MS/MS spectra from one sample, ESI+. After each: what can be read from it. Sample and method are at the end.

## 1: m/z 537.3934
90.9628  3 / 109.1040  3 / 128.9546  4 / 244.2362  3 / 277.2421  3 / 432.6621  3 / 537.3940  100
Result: Best ion formula, uncertain: C35H53O4+. A better scan would help confirm this. RT = 4.9 min

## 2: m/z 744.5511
81.0701  38 (C6H9+) / 83.0857  18 (C6H11+) / 87.0443  17 (C4H7O2+) / 89.0597  26 / 95.0855  44 (C7H11+) / 102.0676  28 / 109.1013  24 (C8H13+) / 117.0911  32 (C6H13O2+) / 124.0806  23 / 146.0939  24 / 184.0735  38 (C5H15NO4P+) / 195.0029  100 / 603.5341  100 (C39H71O4+) / 604.5380  56
Result: The ion is C41H79NO8P+. Class: Glycerophospholipids. A better scan would help confirm this. Confidence 0.91. RT = 5.3 min

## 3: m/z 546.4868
81.0708  8 (C6H9+) / 91.0542  8 (C7H7+) / 95.0864  11 (C7H11+) / 105.0710  7 / 109.1023  7 / 119.0856  19 (C9H11+) / 133.1012  16 (C10H13+) / 179.1066  10 (C11H15O2+) / 231.2106  19 (C17H27+) / 239.1275  9 / 299.1480  10 / 528.4765  16 (C35H62NO2+ (loss of H2O)) / 529.4906  7 / 546.4882  100 (C35H64NO3+ (precursor))
Result: Best ion formula, uncertain: C35H64NO3+. A better scan would help confirm this. Confidence 0.84. RT = 5.4 min

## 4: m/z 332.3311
85.1022  9 (C6H13+) / 89.0598  19 / 91.0543  47 (C7H7+) / 92.0578  4 / 95.0863  2 / 107.0712  1 / 129.9892  5 / 133.0875  4 / 151.0966  11 / 240.2462  1 / 240.2686  28 (C16H34N+ (loss of C7H8)) / 241.2721  6 / 291.8713  1 / 332.3309  100 (C23H42N+ (precursor))
Result: [M]+ of C23H42N; a weak lead is Benzyl-dimethyl-tetradecylammonium, CCCCCCCCCCCCCC[N+](C)(C)Cc1ccccc1 or something close to it. Class: Benzene and substituted derivatives. A better scan would help confirm this. Confidence 0.55. RT = 5.5 min.
Candidates, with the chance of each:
  Benzyl-dimethyl-tetradecylammonium, CCCCCCCCCCCCCC[N+](C)(C)Cc1ccccc1 as [M]+: 0.31
  Piptamine(antibiotic), CCCCCCCCCCCCCCCN(C)Cc1ccccc1 as [M+H]+: 0.04
  N-benzylhexadecan-1-amine, CCCCCCCCCCCCCCCCNCc1ccccc1 as [M+H]+: 0.04
  other: 0.61

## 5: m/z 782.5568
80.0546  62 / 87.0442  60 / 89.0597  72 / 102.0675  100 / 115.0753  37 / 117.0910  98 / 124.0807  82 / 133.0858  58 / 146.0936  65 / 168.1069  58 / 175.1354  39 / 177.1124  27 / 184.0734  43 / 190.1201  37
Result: No confident match or formula. RT = 6.3 min

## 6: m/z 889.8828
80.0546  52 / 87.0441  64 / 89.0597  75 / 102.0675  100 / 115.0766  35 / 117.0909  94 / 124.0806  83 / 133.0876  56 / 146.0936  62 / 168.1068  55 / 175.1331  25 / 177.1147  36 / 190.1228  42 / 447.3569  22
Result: Unknown. RT = 6.4 min

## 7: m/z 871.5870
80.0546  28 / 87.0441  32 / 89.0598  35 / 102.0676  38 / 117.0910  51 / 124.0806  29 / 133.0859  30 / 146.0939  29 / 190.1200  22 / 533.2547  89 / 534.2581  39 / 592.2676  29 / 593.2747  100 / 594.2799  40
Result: No confident match or formula. RT = 6.7 min

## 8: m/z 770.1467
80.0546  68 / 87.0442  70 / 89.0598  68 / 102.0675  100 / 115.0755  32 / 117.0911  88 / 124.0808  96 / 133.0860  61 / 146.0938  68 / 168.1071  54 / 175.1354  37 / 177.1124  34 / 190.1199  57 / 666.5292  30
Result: No confident match or formula. RT = 6.9 min

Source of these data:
Organism: Zea mays with Bacillus subtilis
Mass spectrometer: Q-Exactive
Preparation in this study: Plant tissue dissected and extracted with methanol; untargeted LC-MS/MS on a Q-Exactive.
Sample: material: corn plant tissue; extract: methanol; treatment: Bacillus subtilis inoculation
Project: Corn-Bacillus Interaction V
Tags: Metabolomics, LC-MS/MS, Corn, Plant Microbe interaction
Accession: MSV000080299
